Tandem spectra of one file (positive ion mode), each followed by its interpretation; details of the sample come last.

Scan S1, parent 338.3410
79.0544:6 C6H7+, 81.0700:34 C6H9+, 83.0856:51 C6H11+, 85.1012:14 C6H13+, 86.0600:9 C4H8NO+, 93.0698:14 C7H9+, 95.0855:36 C7H11+, 97.0648:14 C6H9O+, 97.1011:52 C7H13+, 100.0755:17 C5H10NO+, 107.0854:18 C8H11+, 109.1012:28 C8H13+, 111.0804:15 C7H11O+, 111.1168:27 C8H15+, 114.0913:20 C6H12NO+, 121.1011:25 C9H13+, 123.1168:11 C9H15+, 125.0960:13 C8H13O+, 125.1324:7 C9H17+, 128.1069:11 C7H14NO+, 135.1167:28 C10H15+, 137.1320:4 C10H17+, 139.1116:9 C9H15O+, 142.1226:7 C8H16NO+, 149.1323:21 C11H17+, 151.1484:4 C11H19+, 153.1272:4 C10H17O+, 156.1379:5 C9H18NO+, 163.1481:13 C12H19+, 170.1540:4 C10H20NO+, 177.1637:9 C13H21+, 254.2470:4 C16H32NO+, 268.2626:4 C17H34NO+, 303.3039:34 C22H39+, 321.3148:43 C22H41O+, 338.3412:100 C22H44NO+ (precursor)
Assignment: Likely formula C22H43NO ([M+H]+, ion C22H44NO+). Class: Fatty Acyls. Confidence 0.98. Elutes at 7.3 min.

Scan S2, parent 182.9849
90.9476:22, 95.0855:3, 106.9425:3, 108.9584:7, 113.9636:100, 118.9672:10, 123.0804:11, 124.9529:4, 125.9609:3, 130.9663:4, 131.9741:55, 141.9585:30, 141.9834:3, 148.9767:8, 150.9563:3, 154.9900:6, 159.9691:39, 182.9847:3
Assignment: Likely inorganic or metal-containing ion. Confidence 0.80. Elutes at 7.0 min.

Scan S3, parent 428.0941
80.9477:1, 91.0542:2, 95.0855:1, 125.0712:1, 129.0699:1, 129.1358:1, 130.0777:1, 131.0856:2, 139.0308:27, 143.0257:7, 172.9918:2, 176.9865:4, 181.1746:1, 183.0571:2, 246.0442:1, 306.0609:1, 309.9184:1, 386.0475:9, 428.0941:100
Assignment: Neutral losses: C3H6 to 386.0475. Low-mass fragments fit 131.0856 C10H11+, 129.0699 C10H9+, 91.0542 C7H7+. Elutes at 7.0 min.

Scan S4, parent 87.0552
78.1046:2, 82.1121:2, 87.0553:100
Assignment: Tentative composition C3H7N2O+. This scan alone may not settle the call. Elutes at 7.2 min.

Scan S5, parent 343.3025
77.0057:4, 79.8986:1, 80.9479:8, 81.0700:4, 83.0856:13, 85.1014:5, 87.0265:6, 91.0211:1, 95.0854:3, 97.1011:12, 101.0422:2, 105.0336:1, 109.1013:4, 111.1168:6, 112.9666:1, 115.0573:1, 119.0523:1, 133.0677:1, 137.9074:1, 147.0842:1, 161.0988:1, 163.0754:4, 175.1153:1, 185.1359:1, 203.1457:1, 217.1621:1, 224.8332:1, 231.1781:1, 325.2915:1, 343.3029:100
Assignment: Low-mass fragments fit 111.1168 C8H15+, 109.1013 C8H13+, 97.1011 C7H13+, 95.0854 C7H11+, 85.1014 C6H13+, 83.0856 C6H11+, 81.0700 C6H9+. Elutes at 7.1 min.

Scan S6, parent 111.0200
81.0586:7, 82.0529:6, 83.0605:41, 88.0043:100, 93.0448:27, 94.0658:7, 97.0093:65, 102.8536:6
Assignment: Tentative composition C2H8O3P+. This scan alone may not settle the call. Elutes at 7.2 min.

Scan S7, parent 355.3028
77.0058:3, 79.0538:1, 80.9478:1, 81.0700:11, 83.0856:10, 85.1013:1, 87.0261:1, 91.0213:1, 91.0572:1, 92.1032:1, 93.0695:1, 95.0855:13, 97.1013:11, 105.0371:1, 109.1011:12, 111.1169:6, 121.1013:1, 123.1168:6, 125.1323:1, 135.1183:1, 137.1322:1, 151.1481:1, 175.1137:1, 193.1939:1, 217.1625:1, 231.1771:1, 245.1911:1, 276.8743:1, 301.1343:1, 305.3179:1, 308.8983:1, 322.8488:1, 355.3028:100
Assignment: Low-mass fragments fit 151.1481 C11H19+, 137.1322 C10H17+, 125.1323 C9H17+, 123.1168 C9H15+, 121.1013 C9H13+, 111.1169 C8H15+, 109.1011 C8H13+, 97.1013 C7H13+, 95.0855 C7H11+, 93.0695 C7H9+, 85.1013 C6H13+, 83.0856 C6H11+, 81.0700 C6H9+, 79.0538 C6H7+. Tentative formulas, best first: C22H43OS+, score 0.13. Elutes at 7.1 min.

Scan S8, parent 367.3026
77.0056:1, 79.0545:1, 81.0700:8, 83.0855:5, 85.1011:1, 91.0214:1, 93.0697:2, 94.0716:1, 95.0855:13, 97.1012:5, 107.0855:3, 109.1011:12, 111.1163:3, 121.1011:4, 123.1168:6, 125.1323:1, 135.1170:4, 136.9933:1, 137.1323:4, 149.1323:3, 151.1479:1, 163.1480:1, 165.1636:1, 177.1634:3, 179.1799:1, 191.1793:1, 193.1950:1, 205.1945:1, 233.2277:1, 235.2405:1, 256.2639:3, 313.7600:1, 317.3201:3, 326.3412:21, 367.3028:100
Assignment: Low-mass fragments fit 165.1636 C12H21+, 163.1480 C12H19+, 149.1323 C11H17+, 137.1323 C10H17+, 135.1170 C10H15+, 123.1168 C9H15+, 121.1011 C9H13+, 111.1163 C8H15+, 109.1011 C8H13+, 107.0855 C8H11+, 97.1012 C7H13+, 95.0855 C7H11+, 93.0697 C7H9+, 83.0855 C6H11+, 81.0700 C6H9+. Elutes at 7.1 min.

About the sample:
Organism: Homo sapiens
Instrument: Q Exactive
Preparation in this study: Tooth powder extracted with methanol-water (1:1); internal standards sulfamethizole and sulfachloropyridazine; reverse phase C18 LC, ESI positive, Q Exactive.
Extract: methanol-water (1:1)
Material: tooth powder
Clinical group: no disease reported
Method: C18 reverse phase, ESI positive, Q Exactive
Data set: phase2 1000 teeth
MassIVE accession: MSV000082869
